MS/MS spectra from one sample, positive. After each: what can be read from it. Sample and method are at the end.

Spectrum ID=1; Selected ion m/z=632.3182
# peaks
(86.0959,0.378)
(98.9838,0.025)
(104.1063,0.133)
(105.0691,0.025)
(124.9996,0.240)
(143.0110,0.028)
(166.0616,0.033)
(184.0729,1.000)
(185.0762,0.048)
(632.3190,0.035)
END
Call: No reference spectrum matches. No formula scored well. Fragments with one fitting formula: 104.1063 C5H14NO+, 86.0959 C5H12N+. Retention time: 149 s.

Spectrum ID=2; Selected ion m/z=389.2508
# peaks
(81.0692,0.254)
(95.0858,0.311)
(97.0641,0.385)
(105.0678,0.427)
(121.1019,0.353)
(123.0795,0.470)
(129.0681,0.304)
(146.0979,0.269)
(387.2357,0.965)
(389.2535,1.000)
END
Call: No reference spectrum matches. No formula scored well. Fragments with one fitting formula: 121.1019 C9H13+, 95.0858 C7H11+. Retention time: 150 s.

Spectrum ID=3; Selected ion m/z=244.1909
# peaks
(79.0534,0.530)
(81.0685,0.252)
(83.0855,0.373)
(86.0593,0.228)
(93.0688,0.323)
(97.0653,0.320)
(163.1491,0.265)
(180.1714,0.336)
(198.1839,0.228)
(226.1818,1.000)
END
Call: Composition C13H26NO3+; not identified further. Retention time: 150 s.
Fragment ions: m/z 198.1839 C12H24NO+ (loss of CH2O2) | m/z 97.0653 C6H9O+ | m/z 93.0688 C7H9+ | m/z 86.0593 C4H8NO+ | m/z 83.0855 C6H11+ | m/z 81.0685 C6H9+ | m/z 79.0534 C6H7+

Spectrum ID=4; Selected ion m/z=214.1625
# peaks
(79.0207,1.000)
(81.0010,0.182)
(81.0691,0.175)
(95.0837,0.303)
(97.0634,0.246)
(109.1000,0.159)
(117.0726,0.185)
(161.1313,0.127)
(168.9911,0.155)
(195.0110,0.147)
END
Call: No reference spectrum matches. No formula scored well. Retention time: 150 s.

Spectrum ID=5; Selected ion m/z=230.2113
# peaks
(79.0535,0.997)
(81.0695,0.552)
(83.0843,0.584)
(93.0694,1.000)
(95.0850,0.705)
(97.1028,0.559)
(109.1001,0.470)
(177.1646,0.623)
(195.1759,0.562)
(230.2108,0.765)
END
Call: Composition C13H28NO2+; not identified further. This scan alone may not settle the call. Retention time: 151 s.
Fragment ions: m/z 230.2108 C13H28NO2+ (precursor) | m/z 177.1646 C13H21+ (loss of 2 H2O + NH3) | m/z 109.1001 C8H13+ | m/z 95.0850 C7H11+ | m/z 93.0694 C7H9+ | m/z 83.0843 C6H11+ | m/z 81.0695 C6H9+ | m/z 79.0535 C6H7+

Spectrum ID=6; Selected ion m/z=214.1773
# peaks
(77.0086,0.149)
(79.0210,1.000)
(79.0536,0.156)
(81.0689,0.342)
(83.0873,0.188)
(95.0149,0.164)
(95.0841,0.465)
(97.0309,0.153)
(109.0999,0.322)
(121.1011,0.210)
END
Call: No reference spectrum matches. No formula scored well. Retention time: 151 s.

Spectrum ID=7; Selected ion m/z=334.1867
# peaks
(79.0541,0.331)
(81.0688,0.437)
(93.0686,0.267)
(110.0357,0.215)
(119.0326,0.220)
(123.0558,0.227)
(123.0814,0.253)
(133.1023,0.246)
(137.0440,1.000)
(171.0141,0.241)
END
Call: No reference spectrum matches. No formula scored well. Fragments with one fitting formula: 123.0814 C8H11O+, 79.0541 C6H7+. Retention time: 152 s.

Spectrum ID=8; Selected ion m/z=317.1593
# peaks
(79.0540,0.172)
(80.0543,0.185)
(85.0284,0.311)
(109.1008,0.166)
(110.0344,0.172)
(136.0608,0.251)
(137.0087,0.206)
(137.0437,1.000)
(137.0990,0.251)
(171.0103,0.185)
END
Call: Ion formula probably C15H25O7+. Another ion of the same compound would help confirm this. Retention time: 152 s.
Fragment ions: m/z 137.0437 C4H9O5+ | m/z 137.0087 C3H5O6+ | m/z 109.1008 C8H13+ | m/z 85.0284 C4H5O2+ | m/z 79.0540 C6H7+

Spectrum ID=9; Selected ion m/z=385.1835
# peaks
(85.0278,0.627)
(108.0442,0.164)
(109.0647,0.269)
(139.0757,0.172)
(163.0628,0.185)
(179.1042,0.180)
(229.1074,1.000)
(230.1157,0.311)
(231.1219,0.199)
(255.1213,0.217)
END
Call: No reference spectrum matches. No formula scored well. Retention time: 153 s.

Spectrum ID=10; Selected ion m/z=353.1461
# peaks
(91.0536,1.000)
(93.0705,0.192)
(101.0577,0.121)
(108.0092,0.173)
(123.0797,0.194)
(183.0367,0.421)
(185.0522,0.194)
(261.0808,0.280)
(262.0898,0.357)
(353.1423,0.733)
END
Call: Ion formula probably C25H22P+. Retention time: 153 s.

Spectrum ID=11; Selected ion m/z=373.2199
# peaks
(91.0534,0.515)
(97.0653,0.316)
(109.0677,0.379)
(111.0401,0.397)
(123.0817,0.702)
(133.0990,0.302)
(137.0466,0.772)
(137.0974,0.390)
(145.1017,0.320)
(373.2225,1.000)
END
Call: Ion formula probably C19H33O7+. This scan alone may not settle the call. Retention time: 153 s.

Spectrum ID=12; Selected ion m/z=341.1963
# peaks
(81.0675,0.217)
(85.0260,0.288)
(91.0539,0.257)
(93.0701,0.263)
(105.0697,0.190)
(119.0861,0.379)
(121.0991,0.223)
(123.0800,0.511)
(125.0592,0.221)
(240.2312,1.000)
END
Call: Ion formula probably C18H29O6+. Another ion of the same compound would help confirm this. Retention time: 153 s.
Fragment ions: m/z 125.0592 C7H9O2+ | m/z 123.0800 C8H11O+ | m/z 121.0991 C9H13+ | m/z 119.0861 C9H11+ | m/z 105.0697 C8H9+ | m/z 93.0701 C7H9+ | m/z 91.0539 C7H7+

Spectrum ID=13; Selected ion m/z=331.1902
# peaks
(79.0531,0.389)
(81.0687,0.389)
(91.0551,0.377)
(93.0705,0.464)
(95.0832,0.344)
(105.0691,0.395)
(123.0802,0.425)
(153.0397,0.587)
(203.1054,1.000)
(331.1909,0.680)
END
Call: Ion formula probably C20H27O4+. Retention time: 154 s.
Fragment ions: m/z 331.1909 C20H27O4+ (precursor) | m/z 203.1054 C13H15O2+ | m/z 123.0802 C8H11O+ | m/z 105.0691 C8H9+ | m/z 93.0705 C7H9+ | m/z 91.0551 C7H7+ | m/z 81.0687 C6H9+ | m/z 79.0531 C6H7+

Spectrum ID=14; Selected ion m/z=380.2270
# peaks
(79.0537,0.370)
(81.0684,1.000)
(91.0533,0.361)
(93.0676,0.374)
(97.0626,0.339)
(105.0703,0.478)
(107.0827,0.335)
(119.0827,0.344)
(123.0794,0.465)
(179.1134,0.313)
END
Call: Ion formula probably C17H34NO8+. This scan alone may not settle the call. Retention time: 155 s.
Fragment ions: m/z 123.0794 C8H11O+ | m/z 105.0703 C8H9+ | m/z 97.0626 C6H9O+ | m/z 91.0533 C7H7+ | m/z 81.0684 C6H9+ | m/z 79.0537 C6H7+

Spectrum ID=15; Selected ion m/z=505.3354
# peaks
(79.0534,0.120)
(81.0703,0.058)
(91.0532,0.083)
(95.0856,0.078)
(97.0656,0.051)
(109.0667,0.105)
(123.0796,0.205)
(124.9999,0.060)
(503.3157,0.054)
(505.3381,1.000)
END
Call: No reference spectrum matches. No formula scored well. Fragments with one fitting formula: 97.0656 C6H9O+, 95.0856 C7H11+, 81.0703 C6H9+. Retention time: 155 s.

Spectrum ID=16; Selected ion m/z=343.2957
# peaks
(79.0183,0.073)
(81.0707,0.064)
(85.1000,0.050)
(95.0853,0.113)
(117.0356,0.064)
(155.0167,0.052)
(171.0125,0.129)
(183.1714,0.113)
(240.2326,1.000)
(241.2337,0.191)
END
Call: Ion formula probably C19H39N2O3+. Retention time: 156 s.
Fragment ions: m/z 240.2326 C15H30NO+ | m/z 183.1714 C12H23O+ | m/z 95.0853 C7H11+ | m/z 85.1000 C6H13+ | m/z 81.0707 C6H9+ | m/z 79.0183 C5H3O+

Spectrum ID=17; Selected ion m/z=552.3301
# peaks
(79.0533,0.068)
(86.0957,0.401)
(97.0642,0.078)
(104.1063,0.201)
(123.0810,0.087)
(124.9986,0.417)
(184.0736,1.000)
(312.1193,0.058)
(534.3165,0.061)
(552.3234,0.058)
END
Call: Tentatively the lipid PC 18:1;O (C26H50NO9P, [M+H]+). Retention time: 158 s.
Fragment ions: m/z 552.3234 C26H51NO9P+ (precursor) | m/z 534.3165 C26H49NO8P+ (loss of H2O) | m/z 312.1193 C11H23NO7P+ | m/z 123.0810 C8H11O+ | m/z 104.1063 C5H14NO+ | m/z 97.0642 C6H9O+ | m/z 86.0957 C5H12N+ | m/z 79.0533 C6H7+

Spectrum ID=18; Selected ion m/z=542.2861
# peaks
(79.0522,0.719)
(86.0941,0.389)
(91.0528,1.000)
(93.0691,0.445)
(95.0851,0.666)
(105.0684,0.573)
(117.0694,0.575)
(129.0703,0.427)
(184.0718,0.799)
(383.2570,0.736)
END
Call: Ion formula probably C27H45NO8P+. Retention time: 159 s.
Fragment ions: m/z 129.0703 C10H9+ | m/z 117.0694 C9H9+ | m/z 105.0684 C8H9+ | m/z 95.0851 C7H11+ | m/z 93.0691 C7H9+ | m/z 91.0528 C7H7+ | m/z 79.0522 C6H7+

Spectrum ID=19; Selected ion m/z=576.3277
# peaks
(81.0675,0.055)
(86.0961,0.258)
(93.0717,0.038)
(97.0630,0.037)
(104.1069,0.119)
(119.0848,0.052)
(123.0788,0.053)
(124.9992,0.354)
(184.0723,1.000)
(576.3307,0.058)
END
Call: Tentatively the lipid PC 20:3;O (C28H50NO9P, [M+H]+). Retention time: 159 s.
Fragment ions: m/z 576.3307 C28H51NO9P+ (precursor) | m/z 123.0788 C8H11O+ | m/z 119.0848 C9H11+ | m/z 104.1069 C5H14NO+ | m/z 86.0961 C5H12N+

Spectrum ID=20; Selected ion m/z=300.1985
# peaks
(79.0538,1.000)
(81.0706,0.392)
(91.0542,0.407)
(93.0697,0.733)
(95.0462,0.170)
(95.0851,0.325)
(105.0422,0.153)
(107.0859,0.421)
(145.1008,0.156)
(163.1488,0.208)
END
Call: Ion formula probably C16H30NO2S+. Retention time: 160 s.
Fragment ions: m/z 163.1488 C12H19+ | m/z 145.1008 C11H13+ | m/z 107.0859 C8H11+ | m/z 95.0851 C7H11+ | m/z 93.0697 C7H9+ | m/z 91.0542 C7H7+ | m/z 81.0706 C6H9+ | m/z 79.0538 C6H7+

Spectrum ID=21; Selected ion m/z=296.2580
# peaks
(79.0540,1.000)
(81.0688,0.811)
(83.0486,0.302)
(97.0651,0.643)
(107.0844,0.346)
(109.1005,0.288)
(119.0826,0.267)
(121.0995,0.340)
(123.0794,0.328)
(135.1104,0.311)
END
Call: Ion formula probably C18H34NO2+. This scan alone may not settle the call. Retention time: 160 s.
Fragment ions: m/z 123.0794 C8H11O+ | m/z 121.0995 C9H13+ | m/z 109.1005 C8H13+ | m/z 107.0844 C8H11+ | m/z 97.0651 C6H9O+ | m/z 83.0486 C5H7O+ | m/z 81.0688 C6H9+ | m/z 79.0540 C6H7+

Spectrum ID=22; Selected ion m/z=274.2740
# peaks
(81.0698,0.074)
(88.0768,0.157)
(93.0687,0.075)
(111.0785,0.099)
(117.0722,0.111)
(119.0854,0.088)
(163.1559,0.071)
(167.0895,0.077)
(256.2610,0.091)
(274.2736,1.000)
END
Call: Ion formula probably C16H36NO2+. Retention time: 160 s.

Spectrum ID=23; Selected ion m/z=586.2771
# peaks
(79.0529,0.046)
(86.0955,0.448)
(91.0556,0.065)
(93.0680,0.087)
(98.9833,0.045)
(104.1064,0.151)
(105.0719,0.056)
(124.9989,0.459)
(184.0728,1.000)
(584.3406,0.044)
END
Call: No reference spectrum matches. No formula scored well. Fragments with one fitting formula: 104.1064 C5H14NO+, 86.0955 C5H12N+. Possible markers: 104.1064 (choline). Retention time: 162 s.

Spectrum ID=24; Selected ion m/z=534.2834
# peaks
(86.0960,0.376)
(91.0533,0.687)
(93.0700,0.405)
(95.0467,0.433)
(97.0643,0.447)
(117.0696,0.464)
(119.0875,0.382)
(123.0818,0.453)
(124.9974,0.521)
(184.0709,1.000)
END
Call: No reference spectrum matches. No formula scored well. Fragments with one fitting formula: 117.0696 C9H9+, 93.0700 C7H9+, 86.0960 C5H12N+. Retention time: 162 s.

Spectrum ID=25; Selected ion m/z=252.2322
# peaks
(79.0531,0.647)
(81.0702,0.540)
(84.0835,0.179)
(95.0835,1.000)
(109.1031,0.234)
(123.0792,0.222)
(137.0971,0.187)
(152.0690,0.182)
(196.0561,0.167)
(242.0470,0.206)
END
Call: Ion formula probably C16H30NO+. Retention time: 163 s.

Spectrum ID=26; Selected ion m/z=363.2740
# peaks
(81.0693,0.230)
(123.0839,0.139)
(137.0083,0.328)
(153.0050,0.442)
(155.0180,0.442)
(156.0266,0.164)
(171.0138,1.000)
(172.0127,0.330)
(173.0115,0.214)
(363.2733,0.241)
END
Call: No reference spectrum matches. No formula scored well. Retention time: 163 s.

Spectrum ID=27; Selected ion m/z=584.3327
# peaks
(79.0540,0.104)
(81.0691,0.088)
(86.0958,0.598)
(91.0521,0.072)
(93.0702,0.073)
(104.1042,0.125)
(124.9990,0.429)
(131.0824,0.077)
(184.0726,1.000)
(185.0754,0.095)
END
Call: Tentatively the lipid LPC 22:6;O (C30H50NO8P, [M+H]+). Retention time: 163 s.
Fragment ions: m/z 93.0702 C7H9+ | m/z 91.0521 C7H7+ | m/z 86.0958 C5H12N+ | m/z 81.0691 C6H9+ | m/z 79.0540 C6H7+

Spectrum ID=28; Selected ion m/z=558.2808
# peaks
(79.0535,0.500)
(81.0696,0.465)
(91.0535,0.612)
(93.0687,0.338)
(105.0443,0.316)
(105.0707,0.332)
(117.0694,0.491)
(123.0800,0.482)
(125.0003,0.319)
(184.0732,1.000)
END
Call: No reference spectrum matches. Formula candidates: C27H45NO9P+, score 0.20. Fragments with one fitting formula: 117.0694 C9H9+, 81.0696 C6H9+. Retention time: 164 s.

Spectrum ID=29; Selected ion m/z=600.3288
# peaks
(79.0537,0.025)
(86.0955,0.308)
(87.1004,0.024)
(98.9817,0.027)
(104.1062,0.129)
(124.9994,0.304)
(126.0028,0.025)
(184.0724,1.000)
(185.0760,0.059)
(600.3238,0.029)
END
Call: C30H51NO9P+; most likely C30H50NO9P as [M+H]+. No structure assigned. Retention time: 164 s.
Fragment ions: m/z 600.3238 C30H51NO9P+ (precursor) | m/z 104.1062 C5H14NO+ | m/z 86.0955 C5H12N+

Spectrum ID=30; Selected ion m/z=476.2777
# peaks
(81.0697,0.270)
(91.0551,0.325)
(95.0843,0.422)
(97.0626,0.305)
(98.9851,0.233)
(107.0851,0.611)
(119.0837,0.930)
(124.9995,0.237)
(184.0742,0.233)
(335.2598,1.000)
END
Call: Ion formula probably C23H43NO7P+. This scan alone may not settle the call. Retention time: 166 s.
Fragment ions: m/z 119.0837 C9H11+ | m/z 107.0851 C8H11+ | m/z 98.9851 H4O4P+ | m/z 95.0843 C7H11+ | m/z 91.0551 C7H7+ | m/z 81.0697 C6H9+

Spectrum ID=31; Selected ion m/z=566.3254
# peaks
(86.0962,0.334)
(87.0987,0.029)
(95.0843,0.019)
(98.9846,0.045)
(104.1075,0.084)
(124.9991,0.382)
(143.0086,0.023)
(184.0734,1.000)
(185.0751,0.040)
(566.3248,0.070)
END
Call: Tentatively the lipid PC 22:5 (C30H50NO8P, [M+H-H2O]+). Retention time: 167 s.
Fragment ions: m/z 566.3248 C30H49NO7P+ (precursor) | m/z 104.1075 C5H14NO+ | m/z 98.9846 H4O4P+ | m/z 86.0962 C5H12N+

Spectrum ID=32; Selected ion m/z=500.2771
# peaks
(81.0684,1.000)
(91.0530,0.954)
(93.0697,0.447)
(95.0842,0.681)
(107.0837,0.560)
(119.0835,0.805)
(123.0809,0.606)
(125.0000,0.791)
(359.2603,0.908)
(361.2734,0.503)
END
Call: Ion formula probably C25H43NO7P+. Retention time: 167 s.
Fragment ions: m/z 361.2734 C23H37O3+ | m/z 123.0809 C8H11O+ | m/z 119.0835 C9H11+ | m/z 107.0837 C8H11+ | m/z 95.0842 C7H11+ | m/z 93.0697 C7H9+ | m/z 91.0530 C7H7+ | m/z 81.0684 C6H9+

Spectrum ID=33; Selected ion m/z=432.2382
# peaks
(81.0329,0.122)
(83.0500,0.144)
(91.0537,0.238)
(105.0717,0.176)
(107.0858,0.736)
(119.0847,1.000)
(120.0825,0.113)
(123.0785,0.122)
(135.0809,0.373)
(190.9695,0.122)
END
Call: Composition C24H34NO6+; not identified further. This scan alone may not settle the call. Retention time: 168 s.
Fragment ions: m/z 135.0809 C9H11O+ | m/z 123.0785 C8H11O+ | m/z 119.0847 C9H11+ | m/z 107.0858 C8H11+ | m/z 91.0537 C7H7+ | m/z 83.0500 C5H7O+ | m/z 81.0329 C5H5O+

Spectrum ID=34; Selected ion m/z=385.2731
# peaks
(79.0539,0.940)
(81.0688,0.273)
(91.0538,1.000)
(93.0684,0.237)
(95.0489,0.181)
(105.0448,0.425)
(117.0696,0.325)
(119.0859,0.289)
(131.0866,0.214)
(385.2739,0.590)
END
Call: Ion formula probably C25H37O3+. Retention time: 170 s.
Fragment ions: m/z 385.2739 C25H37O3+ (precursor) | m/z 119.0859 C9H11+ | m/z 117.0696 C9H9+ | m/z 95.0489 C6H7O+ | m/z 93.0684 C7H9+ | m/z 91.0538 C7H7+ | m/z 81.0688 C6H9+ | m/z 79.0539 C6H7+
Chance of each structure for C25H36O3 [M+H]+: 0.14 Debilisone D, C=CCCC=CC#CC#CCCCCCCCCCCC1CC(CO)OC1=O | 0.86 not listed

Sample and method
Source: Mus musculus
Mass spectrometer: maXis
Preparation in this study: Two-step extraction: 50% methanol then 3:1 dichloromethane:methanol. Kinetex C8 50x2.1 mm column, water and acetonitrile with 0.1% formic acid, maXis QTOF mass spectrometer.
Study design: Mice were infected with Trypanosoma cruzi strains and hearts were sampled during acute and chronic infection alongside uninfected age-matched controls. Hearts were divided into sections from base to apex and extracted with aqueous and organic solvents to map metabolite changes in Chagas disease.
Material: heart tissue
Health: uninfected control
Data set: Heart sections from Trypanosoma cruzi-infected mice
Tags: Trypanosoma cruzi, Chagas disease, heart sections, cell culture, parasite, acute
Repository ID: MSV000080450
